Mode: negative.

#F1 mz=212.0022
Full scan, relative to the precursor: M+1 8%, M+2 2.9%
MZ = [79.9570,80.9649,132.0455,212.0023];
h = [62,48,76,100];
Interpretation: Tentatively Indoxyl sulfate, O=S(=O)(O)Oc1c[nH]c2ccccc12 (C8H7NO4S, [M-H]-). Class: Organic sulfuric acids and derivatives. Confidence 0.65. It comes off at 160 s.
Fragment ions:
- 212.0023: precursor
- 132.0455: C8H6NO- (SO3 lost)
- 80.9649: HO3S-
Structure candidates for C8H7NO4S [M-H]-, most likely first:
- Indoxyl sulfate, O=S(=O)(O)Oc1c[nH]c2ccccc12: 0.65
- O=S(=O)(O)Oc1ccc2[nH]ccc2c1 (in silico): 0.03
- other: 0.32

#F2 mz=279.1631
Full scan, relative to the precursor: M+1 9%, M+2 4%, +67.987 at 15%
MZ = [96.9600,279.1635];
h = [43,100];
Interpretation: Ion formula probably C13H27O4S-. Confidence 0.68. It comes off at 141 s.
Fragment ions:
- 279.1635: precursor
- 96.9600: HO4S-
Structure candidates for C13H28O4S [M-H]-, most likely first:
- tridecyl hydrogen sulfate, CCCCCCCCCCCCCOS(=O)(=O)O: 0.17
- 10-methyldodecyl hydrogen sulfate, CCC(C)CCCCCCCCCOS(=O)(=O)O: 0.04
- 2,9-dimethylundecyl hydrogen sulfate, CCC(C)CCCCCCC(C)COS(=O)(=O)O: 0.03
- other: 0.76

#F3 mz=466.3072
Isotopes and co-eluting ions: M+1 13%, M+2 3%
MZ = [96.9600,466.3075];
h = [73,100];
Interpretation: Likely cholesterol sulfate, CC(C)CCCC(C)C1CCC2C3CC=C4CC(OS(=O)(=O)O)CCC4(C)C3CCC12C or a close isomer (C27H46O4S, [M-H]-). What was isolated is the M+1 isotope of that ion. Confidence 0.78. It comes off at 145 s.

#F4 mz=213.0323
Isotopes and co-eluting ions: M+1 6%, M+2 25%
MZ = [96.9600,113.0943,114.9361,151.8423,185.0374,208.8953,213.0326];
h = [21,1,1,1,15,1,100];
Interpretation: Reads as copper adduct ion (CuC8H15ONa-). Confidence 0.60. It comes off at 178 s.

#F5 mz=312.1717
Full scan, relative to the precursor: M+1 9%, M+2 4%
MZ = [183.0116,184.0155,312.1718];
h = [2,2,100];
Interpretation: Composition C17H27O3S-; not identified further. What was isolated is the M+1 isotope of that ion. It comes off at 176 s.

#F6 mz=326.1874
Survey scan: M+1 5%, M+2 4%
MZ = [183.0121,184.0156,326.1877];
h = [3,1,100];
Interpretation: Likely formula C18H30O3S ([M-H]-, ion C18H29O3S-). What was isolated is the M+1 isotope of that ion. Confidence 0.93. It comes off at 169 s.

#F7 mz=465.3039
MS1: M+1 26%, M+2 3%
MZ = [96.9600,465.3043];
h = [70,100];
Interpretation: Likely cholesterol sulfate, CC(C)CCCC(C)C1CCC2C3CC=C4CC(OS(=O)(=O)O)CCC4(C)C3CCC12C or a close isomer (C27H46O4S, [M-H]-). Class: Steroids and steroid derivatives. A better scan would help confirm this. Confidence 0.76. It comes off at 150 s.
Fragment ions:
- 465.3043: precursor
- 96.9600: HO4S-
Structure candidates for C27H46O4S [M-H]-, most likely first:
- cholesterol sulfate, CC(C)CCCC(C)C1CCC2C3CC=C4CC(OS(=O)(=O)O)CCC4(C)C3CCC12C: 0.37
- CC(CCC(C)(C)C)C1CCC2C3CC=C4CC(OS(=O)(=O)O)CCC4(C)C3CCC12C: 0.09
- CC(C)CCCC(C)C1CC2C3CC=C4CC(OS(=O)(=O)O)CCC4(C)C3CCC2(C)C1: 0.07
- 5a-cholest-7-en-3b-ol sulfate, CC(C)CCCC(C)C1CCC2C3=CCC4CC(OS(=O)(=O)O)CCC4(C)C3CCC21C: 0.04
- CC(C)CCCC(C)C1CCC2C3CC=C4CCCC(OS(=O)(=O)O)C4(C)C3CCC12C: 0.03
- other: 0.40

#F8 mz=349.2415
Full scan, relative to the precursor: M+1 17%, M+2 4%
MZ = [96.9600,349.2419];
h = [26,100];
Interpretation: Likely formula C18H38O4S ([M-H]-, ion C18H37O4S-). Confidence 0.77. It comes off at 139 s.
Fragment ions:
- 349.2419: precursor
- 96.9600: HO4S-
Structure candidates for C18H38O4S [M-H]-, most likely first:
- Sulfuric acid, monooctadecyl ester, CCCCCCCCCCCCCCCCCCOS(=O)(=O)O: 0.30
- 16-methylheptadecyl hydrogen sulfate, CC(C)CCCCCCCCCCCCCCCOS(=O)(=O)O: 0.05
- octadecan-9-yl hydrogen sulfate, CCCCCCCCCC(CCCCCCCC)OS(=O)(=O)O: 0.04
- octadecan-6-yl hydrogen sulfate, CCCCCCCCCCCCC(CCCCC)OS(=O)(=O)O: 0.04
- octadecan-2-yl hydrogen sulfate, CCCCCCCCCCCCCCCCC(C)OS(=O)(=O)O: 0.03
- other: 0.54

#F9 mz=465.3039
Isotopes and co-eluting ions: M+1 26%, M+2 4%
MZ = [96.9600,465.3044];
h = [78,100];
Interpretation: Tentatively cholesterol sulfate, CC(C)CCCC(C)C1CCC2C3CC=C4CC(OS(=O)(=O)O)CCC4(C)C3CCC12C or a related isomer (C27H46O4S, [M-H]-). Class: Steroids and steroid derivatives. A better scan would help confirm this. Confidence 0.57. It comes off at 143 s.
Fragment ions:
- 465.3044: precursor
- 96.9600: HO4S-
Structure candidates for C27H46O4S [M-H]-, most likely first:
- cholesterol sulfate, CC(C)CCCC(C)C1CCC2C3CC=C4CC(OS(=O)(=O)O)CCC4(C)C3CCC12C: 0.43
- 5a-cholest-7-en-3b-ol sulfate, CC(C)CCCC(C)C1CCC2C3=CCC4CC(OS(=O)(=O)O)CCC4(C)C3CCC21C: 0.05
- CC(CCC(C)(C)C)C1CCC2C3CC=C4CC(OS(=O)(=O)O)CCC4(C)C3CCC12C: 0.03
- CC(C)CCCC(C)C1CCC2C3CC=C4C(OS(=O)(=O)O)CCCC4(C)C3CCC12C: 0.03
- other: 0.46

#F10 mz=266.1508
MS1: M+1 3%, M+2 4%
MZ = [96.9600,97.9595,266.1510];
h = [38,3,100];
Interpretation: Likely formula C12H26O4S ([M-H]-, ion C12H25O4S-). What was isolated is the M+1 isotope of that ion. Confidence 0.76. It comes off at 140 s.

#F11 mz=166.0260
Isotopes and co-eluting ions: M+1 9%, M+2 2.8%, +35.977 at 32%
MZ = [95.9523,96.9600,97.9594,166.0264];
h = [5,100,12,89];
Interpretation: Likely formula C5H10O4S ([M-H]-, ion C5H9O4S-). What was isolated is the M+1 isotope of that ion. Confidence 0.93. It comes off at 151 s.

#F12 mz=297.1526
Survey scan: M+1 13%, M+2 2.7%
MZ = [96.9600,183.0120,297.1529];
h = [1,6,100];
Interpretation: Likely formula C16H26O3S ([M-H]-, ion C16H25O3S-). A better scan would help confirm this. Confidence 0.92. It comes off at 179 s.
Fragment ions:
- 297.1529: precursor
- 183.0120: C8H7O3S-
Structure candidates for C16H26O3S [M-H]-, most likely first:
- 4-decan-2-ylbenzenesulfonic acid, CCCCCCCCC(C)c1ccc(S(=O)(=O)O)cc1: 0.16
- 4-decan-3-ylbenzenesulfonic acid, CCCCCCCC(CC)c1ccc(S(=O)(=O)O)cc1: 0.06
- C10-LAS, CCCCCCC(CCC)c1ccc(S(=O)(=O)O)cc1: 0.04
- 4-decan-5-ylbenzenesulfonic acid, CCCCCC(CCCC)c1ccc(S(=O)(=O)O)cc1: 0.03
- other: 0.71

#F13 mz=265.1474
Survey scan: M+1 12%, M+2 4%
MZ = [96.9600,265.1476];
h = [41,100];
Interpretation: Likely formula C12H26O4S ([M-H]-, ion C12H25O4S-). Class: Organic sulfuric acids and derivatives. Confidence 0.85. It comes off at 145 s.
Fragment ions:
- 265.1476: precursor
- 96.9600: HO4S-
Structure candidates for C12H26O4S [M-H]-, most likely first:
- Dodecyl sulfate, CCCCCCCCCCCCOS(=O)(=O)O: 0.30
- dodecan-5-yl hydrogen sulfate, CCCCCCCC(CCCC)OS(=O)(=O)O: 0.03
- dodecan-4-yl hydrogen sulfate, CCCCCCCCC(CCC)OS(=O)(=O)O: 0.03
- other: 0.64

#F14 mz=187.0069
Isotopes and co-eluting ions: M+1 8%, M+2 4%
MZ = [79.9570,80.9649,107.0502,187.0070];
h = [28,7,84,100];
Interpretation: [M-H]- of C7H8O4S, probably p-Cresol sulfate, Cc1ccc(OS(=O)(=O)O)cc1. Class: Organic sulfuric acids and derivatives. Confidence 0.74. It comes off at 140 s.
Fragment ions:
- 187.0070: precursor
- 107.0502: C7H7O- (piece *Oc1ccc(C)cc1)
- 80.9649: HO3S-
Structure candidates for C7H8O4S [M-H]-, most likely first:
- p-Cresol sulfate, Cc1ccc(OS(=O)(=O)O)cc1: 0.74
- o-cresol sulfate, Cc1ccccc1OS(=O)(=O)O: 0.05
- other: 0.21

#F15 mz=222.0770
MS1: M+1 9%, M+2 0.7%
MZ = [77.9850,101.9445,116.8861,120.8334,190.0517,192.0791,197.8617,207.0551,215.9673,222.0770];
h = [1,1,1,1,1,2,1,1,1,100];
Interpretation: Ion formula probably C11H12NO4-. A better scan would help confirm this. It comes off at 166 s.

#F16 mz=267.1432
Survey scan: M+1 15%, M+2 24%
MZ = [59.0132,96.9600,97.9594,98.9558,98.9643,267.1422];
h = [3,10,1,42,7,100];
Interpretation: Reads as inorganic or metal-containing ion. Confidence 0.80. It comes off at 141 s.

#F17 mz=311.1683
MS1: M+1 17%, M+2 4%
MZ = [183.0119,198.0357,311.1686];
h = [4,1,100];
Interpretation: Tentatively 4-undecan-3-ylbenzenesulfonic acid, CCCCCCCCC(CC)c1ccc(S(=O)(=O)O)cc1 or a related isomer (C17H28O3S, [M-H]-). Class: Benzene and substituted derivatives. Confidence 0.51. It comes off at 183 s.
Fragment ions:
- 311.1686: precursor
- 198.0357: C9H10O3S-•
- 183.0119: C8H7O3S-
Structure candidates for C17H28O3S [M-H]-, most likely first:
- 4-undecan-3-ylbenzenesulfonic acid, CCCCCCCCC(CC)c1ccc(S(=O)(=O)O)cc1: 0.15
- 4-undecan-2-ylbenzenesulfonic acid, CCCCCCCCCC(C)c1ccc(S(=O)(=O)O)cc1: 0.08
- C11-LAS, CCCCCCC(CCCC)c1ccc(S(=O)(=O)O)cc1: 0.03
- other: 0.74

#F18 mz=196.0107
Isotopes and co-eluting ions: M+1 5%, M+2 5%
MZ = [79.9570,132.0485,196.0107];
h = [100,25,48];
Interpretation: Likely formula C5H11NO3S2 ([M-H]-, ion C5H10NO3S2-). Confidence 0.81. It comes off at 161 s.
Fragment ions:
- 196.0107: precursor
- 132.0485: C5H10NOS- (O2S lost)

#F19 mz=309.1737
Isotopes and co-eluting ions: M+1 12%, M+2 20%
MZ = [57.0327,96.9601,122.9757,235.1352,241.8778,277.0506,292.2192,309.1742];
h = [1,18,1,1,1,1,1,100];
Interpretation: Likely C12-ae1s (tentative), CCCCCCCCCCCCOCCOS(=O)(=O)O or a close isomer (C14H30O5S, [M-H]-). A better scan would help confirm this. Confidence 0.76. It comes off at 140 s.
Fragment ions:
- 309.1742: precursor
- 122.9757: C2H3O4S-
- 96.9601: HO4S-
Structure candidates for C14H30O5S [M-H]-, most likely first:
- C12-ae1s (tentative), CCCCCCCCCCCCOCCOS(=O)(=O)O: 0.76
- other: 0.24

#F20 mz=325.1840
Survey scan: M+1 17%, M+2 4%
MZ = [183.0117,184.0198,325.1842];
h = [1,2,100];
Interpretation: Tentatively 4-dodecan-2-ylbenzenesulfonic acid, CCCCCCCCCCC(C)c1ccc(S(=O)(=O)O)cc1 or a related isomer (C18H30O3S, [M-H]-). Class: Benzene and substituted derivatives. Confidence 0.52. It comes off at 185 s.
Fragment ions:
- 325.1842: precursor
- 184.0198: C8H8O3S-•
- 183.0117: C8H7O3S-
Structure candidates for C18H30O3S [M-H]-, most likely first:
- 4-dodecan-2-ylbenzenesulfonic acid, CCCCCCCCCCC(C)c1ccc(S(=O)(=O)O)cc1: 0.38
- 4-dodecan-3-ylbenzenesulfonic acid, CCCCCCCCCC(CC)c1ccc(S(=O)(=O)O)cc1: 0.10
- other: 0.52

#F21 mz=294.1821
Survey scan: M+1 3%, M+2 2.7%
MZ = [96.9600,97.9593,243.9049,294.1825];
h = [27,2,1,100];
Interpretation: Likely formula C14H30O4S ([M-H]-, ion C14H29O4S-). What was isolated is the M+1 isotope of that ion. Confidence 0.90. It comes off at 141 s.

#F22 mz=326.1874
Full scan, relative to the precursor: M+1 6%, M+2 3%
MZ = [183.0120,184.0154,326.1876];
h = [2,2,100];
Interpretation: Likely formula C18H30O3S ([M-H]-, ion C18H29O3S-). What was isolated is the M+1 isotope of that ion. Confidence 0.93. It comes off at 176 s.

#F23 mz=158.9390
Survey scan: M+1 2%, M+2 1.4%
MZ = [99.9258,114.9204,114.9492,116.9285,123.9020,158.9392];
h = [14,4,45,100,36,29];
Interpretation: Reads as inorganic or metal-containing ion. Confidence 0.80. It comes off at 189 s.

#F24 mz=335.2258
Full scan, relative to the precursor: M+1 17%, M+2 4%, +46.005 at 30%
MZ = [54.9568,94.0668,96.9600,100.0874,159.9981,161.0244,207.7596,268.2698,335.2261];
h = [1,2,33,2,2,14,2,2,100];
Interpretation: Candidate ion formulas, none certain: C17H35O4S- 0.76. The first would be C17H36O4S as [M-H]-. It comes off at 141 s.

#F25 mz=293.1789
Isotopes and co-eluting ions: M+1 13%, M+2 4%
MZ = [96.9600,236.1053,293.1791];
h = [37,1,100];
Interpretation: Tentatively Myristyl sulfate, CCCCCCCCCCCCCCOS(=O)(=O)O or a related isomer (C14H30O4S, [M-H]-). Confidence 0.50. It comes off at 146 s.
Fragment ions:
- 293.1791: precursor
- 96.9600: HO4S-
Structure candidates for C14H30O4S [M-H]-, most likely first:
- Myristyl sulfate, CCCCCCCCCCCCCCOS(=O)(=O)O: 0.50
- sodium-tetradecyl-sulfate, CCCCC(CC)CCC(CC(C)C)OS(=O)(=O)O: 0.11
- other: 0.39

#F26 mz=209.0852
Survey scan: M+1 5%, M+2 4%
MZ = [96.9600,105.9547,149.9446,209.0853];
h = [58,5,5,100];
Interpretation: Likely formula C8H18O4S ([M-H]-, ion C8H17O4S-). Class: Organic sulfuric acids and derivatives. Confidence 0.77. It comes off at 149 s.
Fragment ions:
- 209.0853: precursor
- 96.9600: HO4S-
Structure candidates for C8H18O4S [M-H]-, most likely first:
- 2-methylheptyl hydrogen sulfate, CCCCCC(C)COS(=O)(=O)O: 0.18
- 2-Ethylhexyl sulfate, CCCCC(CC)COS(=O)(=O)O: 0.17
- 2-propylpentyl hydrogen sulfate, CCCC(CCC)COS(=O)(=O)O: 0.06
- 4-ethylhexyl hydrogen sulfate, CCC(CC)CCCOS(=O)(=O)O: 0.04
- other: 0.55

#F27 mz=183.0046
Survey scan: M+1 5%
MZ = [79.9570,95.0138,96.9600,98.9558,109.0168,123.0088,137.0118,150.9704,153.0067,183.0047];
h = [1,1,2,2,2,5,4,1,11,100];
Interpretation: Likely formula C6H4N2O5 ([M-H]-, ion C6H3N2O5-). It comes off at 148 s.

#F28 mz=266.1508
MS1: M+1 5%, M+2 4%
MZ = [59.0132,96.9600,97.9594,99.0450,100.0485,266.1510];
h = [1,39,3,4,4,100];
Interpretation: Likely formula C12H26O4S ([M-H]-, ion C12H25O4S-). What was isolated is the M+1 isotope of that ion. Confidence 0.78. It comes off at 147 s.

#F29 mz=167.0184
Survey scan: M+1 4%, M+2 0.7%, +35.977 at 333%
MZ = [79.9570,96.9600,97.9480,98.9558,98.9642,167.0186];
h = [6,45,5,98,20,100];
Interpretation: Reads as inorganic or metal-containing ion. Confidence 0.80. It comes off at 151 s.

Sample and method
Species: Mus musculus
Mass spectrometer: Thermo Exactive Plus Orbitrap
Preparation in this study: BMDMs stimulated 9 h, harvested in cold saline; three-phase chloroform/methanol/water extraction, aqueous phase dried; HILIC amide column, Q Exactive Orbitrap, positive and negative mode, data-dependent MS2.
Genotype: wild type
Method: HILIC, negative mode
Treatment: cystine starvation plus LPS
Time: 9 h
Material: bone marrow-derived macrophages
Title: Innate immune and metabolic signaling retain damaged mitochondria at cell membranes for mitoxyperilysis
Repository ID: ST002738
